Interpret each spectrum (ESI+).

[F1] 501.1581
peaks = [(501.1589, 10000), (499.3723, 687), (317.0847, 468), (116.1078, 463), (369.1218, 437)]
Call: Ion formula probably C20H30NaO13+. RT 2.4 min.

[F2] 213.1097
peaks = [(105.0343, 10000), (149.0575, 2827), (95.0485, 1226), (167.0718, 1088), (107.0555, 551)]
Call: Ion C11H17O4+, likely [M+H]+ of C11H16O4; structure open. A better scan would help confirm this. RT 2.4 min.
Possible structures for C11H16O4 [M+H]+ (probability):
  4-(3-hydroxypropyl)-2,6-dimethoxyphenol, COc1cc(CCCO)cc(OC)c1O 0.09
  2-[2-hydroxyethoxy(phenyl)methoxy]ethanol, OCCOC(OCCO)c1ccccc1 0.03
  not listed 0.88
Annotated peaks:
  167.0718 C9H11O3+ loss of C2H6O
  105.0343 C7H5O+
  95.0485 C6H7O+

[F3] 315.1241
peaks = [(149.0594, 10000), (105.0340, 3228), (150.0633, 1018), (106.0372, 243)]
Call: Likely Diethylene glycol dibenzoate, O=C(OCCOCCOC(=O)c1ccccc1)c1ccccc1 or a close isomer (C18H18O5, [M+H]+). RT 2.7 min.
Possible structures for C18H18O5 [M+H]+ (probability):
  Diethylene glycol dibenzoate, O=C(OCCOCCOC(=O)c1ccccc1)c1ccccc1 0.48
  not listed 0.52
Annotated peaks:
  149.0594 C9H9O2+
  105.0340 C7H5O+

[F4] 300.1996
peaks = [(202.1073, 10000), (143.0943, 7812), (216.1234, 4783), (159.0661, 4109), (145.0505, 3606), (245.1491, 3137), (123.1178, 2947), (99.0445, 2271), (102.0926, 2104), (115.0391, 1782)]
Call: Ion formula probably C12H30NO7+. The call may need more than this one scan. RT 2.9 min.
Annotated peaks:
  216.1234 C10H18NO4+ loss of C2H12O3
  202.1073 C9H16NO4+ loss of C3H14O3
  159.0661 C7H11O4+
  145.0505 C6H9O4+
  123.1178 C9H15+
  115.0391 C5H7O3+
  99.0445 C5H7O2+

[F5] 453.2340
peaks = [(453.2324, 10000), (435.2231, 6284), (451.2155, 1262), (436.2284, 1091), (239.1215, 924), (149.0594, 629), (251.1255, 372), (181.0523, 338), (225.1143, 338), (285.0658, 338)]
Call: Ion C19H34N4NaO7+, likely [M+Na]+ of C19H34N4O7; structure open. Another ion of the same compound would help confirm this. RT 2.9 min.
Annotated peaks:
  453.2324 C19H34N4NaO7+ precursor
  435.2231 C19H32N4NaO6+ loss of H2O
  239.1215 C8H19N2O6+

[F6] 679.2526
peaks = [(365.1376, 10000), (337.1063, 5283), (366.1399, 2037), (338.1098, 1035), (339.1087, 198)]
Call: Formula candidates: C40H39O10+, score 0.16. RT 3.0 min.

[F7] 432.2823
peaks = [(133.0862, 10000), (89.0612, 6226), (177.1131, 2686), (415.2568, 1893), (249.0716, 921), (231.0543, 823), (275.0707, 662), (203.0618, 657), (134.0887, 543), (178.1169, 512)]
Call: Likely Nonaethylene glycol, OCCOCCOCCOCCOCCOCCOCCOCCOCCO (C18H38O10, [M+NH4]+). Class: Organooxygen compounds. RT 3.0 min.
Possible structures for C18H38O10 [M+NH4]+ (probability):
  Nonaethylene glycol, OCCOCCOCCOCCOCCOCCOCCOCCOCCO 0.85
  not listed 0.15
Annotated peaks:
  415.2568 C18H39O10+ loss of NH3
  177.1131 C8H17O4+
  133.0862 C6H13O3+
  89.0612 C4H9O2+

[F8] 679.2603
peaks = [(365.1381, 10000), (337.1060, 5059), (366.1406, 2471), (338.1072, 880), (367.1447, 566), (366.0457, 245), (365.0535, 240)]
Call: Formula candidates: C33H43O15+, score 0.46. RT 3.1 min.

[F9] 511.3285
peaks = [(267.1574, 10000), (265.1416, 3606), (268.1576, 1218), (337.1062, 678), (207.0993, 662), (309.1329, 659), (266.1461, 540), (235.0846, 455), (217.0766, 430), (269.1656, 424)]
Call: Composition C26H48NaO8+; not identified further. A better scan would help confirm this. RT 3.1 min.
Annotated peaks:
  309.1329 C14H22NaO6+
  207.0993 C10H16NaO3+

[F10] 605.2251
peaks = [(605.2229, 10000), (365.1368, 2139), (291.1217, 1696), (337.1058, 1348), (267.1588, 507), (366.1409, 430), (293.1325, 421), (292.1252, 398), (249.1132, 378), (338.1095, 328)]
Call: Likely Lyoniresinol 9'-glucoside, COc1cc(C2c3c(cc(OC)c(O)c3OC)CC(CO)C2COC2OC(CO)C(O)C(O)C2O)cc(OC)c1O or a close isomer (C28H38O13, [M+Na]+). Class: Lignan glycosides. RT 3.2 min.
Possible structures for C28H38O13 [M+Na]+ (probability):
  Lyoniresinol 9'-glucoside, COc1cc(C2c3c(cc(OC)c(O)c3OC)CC(CO)C2COC2OC(CO)C(O)C(O)C2O)cc(OC)c1O 0.73
  Lyoniresinol 9-glucoside, COc1cc(C2c3c(cc(OC)c(O)c3OC)CC(COC3OC(CO)C(O)C(O)C3O)C2CO)cc(OC)c1O 0.03
  not listed 0.24
Annotated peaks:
  605.2229 C28H38NaO13+ precursor
  365.1368 C20H22NaO5+
  337.1058 C18H18NaO5+
  249.1132 C14H17O4+

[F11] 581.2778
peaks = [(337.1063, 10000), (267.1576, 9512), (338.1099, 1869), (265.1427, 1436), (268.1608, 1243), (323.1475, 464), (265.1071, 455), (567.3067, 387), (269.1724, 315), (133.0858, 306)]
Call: Ion formula probably C31H42NaO9+. A better scan would help confirm this. RT 3.2 min.

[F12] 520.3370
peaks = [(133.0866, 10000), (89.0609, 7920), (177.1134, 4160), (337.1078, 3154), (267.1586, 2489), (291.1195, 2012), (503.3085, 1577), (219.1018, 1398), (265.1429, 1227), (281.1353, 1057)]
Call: Likely undecaethylene glycol, OCCOCCOCCOCCOCCOCCOCCOCCOCCOCCOCCO (C22H46O12, [M+NH4]+). Class: Organooxygen compounds. RT 3.2 min.
Possible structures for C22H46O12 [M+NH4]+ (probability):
  undecaethylene glycol, OCCOCCOCCOCCOCCOCCOCCOCCOCCOCCOCCO 0.89
  not listed 0.11
Annotated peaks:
  503.3085 C22H47O12+ loss of NH3
  267.1586 C15H23O4+
  265.1429 C15H21O4+
  219.1018 C13H15O3+
  177.1134 C8H17O4+
  133.0866 C6H13O3+
  89.0609 C4H9O2+

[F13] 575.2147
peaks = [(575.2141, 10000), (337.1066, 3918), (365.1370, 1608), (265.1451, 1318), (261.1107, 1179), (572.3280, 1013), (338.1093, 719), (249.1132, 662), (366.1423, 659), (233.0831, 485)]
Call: Likely Lyoniside, COc1cc(C2c3c(cc(OC)c(O)c3OC)CC(CO)C2COC2OCC(O)C(O)C2O)cc(OC)c1O or a close isomer (C27H36O12, [M+Na]+). A better scan would help confirm this. RT 3.3 min.
Possible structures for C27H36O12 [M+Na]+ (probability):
  Lyoniside, COc1cc(C2c3c(cc(OC)c(O)c3OC)CC(CO)C2COC2OCC(O)C(O)C2O)cc(OC)c1O 0.21
  COc1cc(C2c3c(cc(OC)c(OC4OCC(O)C(O)C4O)c3OC)CC(CO)C2CO)cc(OC)c1O 0.04
  not listed 0.75
Annotated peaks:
  575.2141 C27H36NaO12+ precursor
  365.1370 C20H22NaO5+
  337.1066 C18H18NaO5+
  265.1451 C15H21O4+
  249.1132 C14H17O4+
  233.0831 C13H13O4+

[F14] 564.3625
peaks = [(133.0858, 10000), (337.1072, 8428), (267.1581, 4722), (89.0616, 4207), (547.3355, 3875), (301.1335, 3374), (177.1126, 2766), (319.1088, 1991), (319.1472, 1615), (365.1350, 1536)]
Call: Likely dodecaethylene glycol, OCCOCCOCCOCCOCCOCCOCCOCCOCCOCCOCCOCCO (C24H50O13, [M+NH4]+). Class: Organooxygen compounds. RT 3.3 min.
Possible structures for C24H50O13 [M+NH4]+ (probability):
  dodecaethylene glycol, OCCOCCOCCOCCOCCOCCOCCOCCOCCOCCOCCOCCO 0.82
  not listed 0.18
Annotated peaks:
  547.3355 C24H51O13+ loss of NH3
  267.1581 C15H23O4+
  177.1126 C8H17O4+
  133.0858 C6H13O3+
  89.0616 C4H9O2+

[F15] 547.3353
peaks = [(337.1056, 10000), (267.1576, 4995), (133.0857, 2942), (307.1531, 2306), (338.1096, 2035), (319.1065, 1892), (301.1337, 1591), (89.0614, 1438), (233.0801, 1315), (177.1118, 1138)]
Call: Ion formula probably C24H51O13+. A better scan would help confirm this. Some main peaks are unassigned, so the spectrum may be mixed. RT 3.3 min.

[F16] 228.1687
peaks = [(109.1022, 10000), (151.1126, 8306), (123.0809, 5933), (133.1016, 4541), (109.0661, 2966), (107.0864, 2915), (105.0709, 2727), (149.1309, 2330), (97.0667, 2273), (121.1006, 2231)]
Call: Ion C13H23O3+, likely [M+H]+ of C13H22O3; structure open. The selected precursor is its M+1 isotope peak. RT 3.4 min.

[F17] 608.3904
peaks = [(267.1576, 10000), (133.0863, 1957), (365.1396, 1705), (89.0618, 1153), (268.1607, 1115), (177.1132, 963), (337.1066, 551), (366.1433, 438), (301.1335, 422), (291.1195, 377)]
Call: Tentatively HO-PEG13-OH, OCCOCCOCCOCCOCCOCCOCCOCCOCCOCCOCCOCCOCCO (C26H54O14, [M+NH4]+). Class: Organooxygen compounds. RT 3.4 min.
Possible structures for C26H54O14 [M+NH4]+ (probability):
  HO-PEG13-OH, OCCOCCOCCOCCOCCOCCOCCOCCOCCOCCOCCOCCOCCO 0.69
  not listed 0.31
Annotated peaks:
  267.1576 C15H23O4+
  177.1132 C8H17O4+
  133.0863 C6H13O3+
  89.0618 C4H9O2+

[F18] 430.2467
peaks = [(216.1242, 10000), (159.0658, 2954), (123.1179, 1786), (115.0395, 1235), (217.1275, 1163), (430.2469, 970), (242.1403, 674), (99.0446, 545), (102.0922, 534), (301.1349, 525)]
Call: Likely COC(=O)CCC(=O)OCCN1C(C)(C)CC(OC(=O)CCC(=O)OC)CC1(C)C (C21H35NO8, [M+H]+). Class: Carboxylic acids and derivatives. RT 3.4 min.
Possible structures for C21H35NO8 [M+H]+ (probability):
  COC(=O)CCC(=O)OCCN1C(C)(C)CC(OC(=O)CCC(=O)OC)CC1(C)C 0.78
  not listed 0.22
Annotated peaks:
  430.2469 C21H36NO8+ precursor
  242.1403 C12H20NO4+
  216.1242 C10H18NO4+
  159.0658 C7H11O4+
  123.1179 C9H15+
  115.0395 C5H7O3+
  102.0922 C5H12NO+
  99.0446 C5H7O2+

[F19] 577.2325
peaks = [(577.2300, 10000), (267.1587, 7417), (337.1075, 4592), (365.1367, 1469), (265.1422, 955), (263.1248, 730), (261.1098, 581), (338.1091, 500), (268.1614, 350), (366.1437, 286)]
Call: Ion formula probably C27H38NaO12+. RT 3.5 min.
Possible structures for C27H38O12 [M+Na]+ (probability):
  Ssioriside, COc1cc(CC(CO)C(COC2OCC(O)C(O)C2O)Cc2cc(OC)c(O)c(OC)c2)cc(OC)c1O 0.44
  not listed 0.56
Annotated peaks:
  577.2300 C27H38NaO12+ precursor
  365.1367 C20H22NaO5+
  263.1248 C13H20NaO4+

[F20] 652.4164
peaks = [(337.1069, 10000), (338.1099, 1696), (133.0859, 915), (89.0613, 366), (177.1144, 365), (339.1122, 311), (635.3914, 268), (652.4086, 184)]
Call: Ion formula probably C28H62NO15+. RT 3.5 min.

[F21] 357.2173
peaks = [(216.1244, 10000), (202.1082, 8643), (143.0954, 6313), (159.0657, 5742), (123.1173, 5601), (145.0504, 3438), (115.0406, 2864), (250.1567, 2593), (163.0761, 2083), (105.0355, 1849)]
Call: No confident match or formula. RT 3.5 min.

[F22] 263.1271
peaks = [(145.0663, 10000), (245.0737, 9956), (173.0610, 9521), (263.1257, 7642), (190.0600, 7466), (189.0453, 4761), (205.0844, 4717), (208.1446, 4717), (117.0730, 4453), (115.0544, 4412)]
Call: Ion formula probably C15H19O4+. A better scan would help confirm this. RT 3.5 min.

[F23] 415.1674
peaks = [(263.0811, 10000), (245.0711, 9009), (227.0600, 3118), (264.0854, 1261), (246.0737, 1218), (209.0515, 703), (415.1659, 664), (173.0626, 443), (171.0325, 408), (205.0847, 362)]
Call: Ion formula probably C30H23O2+. May be an in-source fragment. Some main peaks are unassigned, so the spectrum may be mixed. RT 3.5 min.

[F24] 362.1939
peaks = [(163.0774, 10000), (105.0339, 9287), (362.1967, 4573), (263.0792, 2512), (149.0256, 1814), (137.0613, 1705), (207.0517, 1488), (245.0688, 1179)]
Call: Formula candidates: C20H28NO5+, score 0.19. RT 3.6 min.

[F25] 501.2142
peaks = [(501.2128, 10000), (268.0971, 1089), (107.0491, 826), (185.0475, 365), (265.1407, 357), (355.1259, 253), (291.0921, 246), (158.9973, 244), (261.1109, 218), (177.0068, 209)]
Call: Probably not a sample metabolite as such: calcium adduct ion, CaC18H39NO12+. RT 3.6 min.

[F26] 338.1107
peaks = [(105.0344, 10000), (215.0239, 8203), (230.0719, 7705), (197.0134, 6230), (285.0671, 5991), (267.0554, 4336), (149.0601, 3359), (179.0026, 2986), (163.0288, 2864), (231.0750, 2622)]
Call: Ion formula probably C18H18NaO5+. The selected precursor is its M+1 isotope peak. RT 3.7 min.

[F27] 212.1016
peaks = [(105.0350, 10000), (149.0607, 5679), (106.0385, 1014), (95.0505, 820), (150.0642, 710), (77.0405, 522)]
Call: Tentatively 2-(2-Hydroxyethoxy)ethyl benzoate, O=C(OCCOCCO)c1ccccc1 (C11H14O4, [M+H]+). Class: Benzene and substituted derivatives. The selected precursor is its M+1 isotope peak. RT 3.7 min.

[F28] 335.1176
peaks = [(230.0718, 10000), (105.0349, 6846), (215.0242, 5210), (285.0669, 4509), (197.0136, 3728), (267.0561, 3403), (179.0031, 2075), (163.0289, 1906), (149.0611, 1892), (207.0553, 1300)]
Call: Reads as metal adduct ion. RT 3.7 min.

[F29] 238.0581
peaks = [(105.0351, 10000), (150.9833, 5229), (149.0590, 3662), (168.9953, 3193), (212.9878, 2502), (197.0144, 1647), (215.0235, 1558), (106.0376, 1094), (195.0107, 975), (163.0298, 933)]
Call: Probably not a sample metabolite as such: iron adduct ion, FeC7H20NO2S+. RT 3.8 min.

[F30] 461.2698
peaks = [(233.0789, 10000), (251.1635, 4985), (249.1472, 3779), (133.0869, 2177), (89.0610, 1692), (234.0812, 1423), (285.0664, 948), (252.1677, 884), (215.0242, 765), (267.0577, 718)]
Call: Low-mass fragments fit 89.0610 C4H9O2+. Formula candidates: C22H41N2O6S+, score 0.09. RT 3.8 min.

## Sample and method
Sample origin: Homo sapiens
Instrument: maXis
Study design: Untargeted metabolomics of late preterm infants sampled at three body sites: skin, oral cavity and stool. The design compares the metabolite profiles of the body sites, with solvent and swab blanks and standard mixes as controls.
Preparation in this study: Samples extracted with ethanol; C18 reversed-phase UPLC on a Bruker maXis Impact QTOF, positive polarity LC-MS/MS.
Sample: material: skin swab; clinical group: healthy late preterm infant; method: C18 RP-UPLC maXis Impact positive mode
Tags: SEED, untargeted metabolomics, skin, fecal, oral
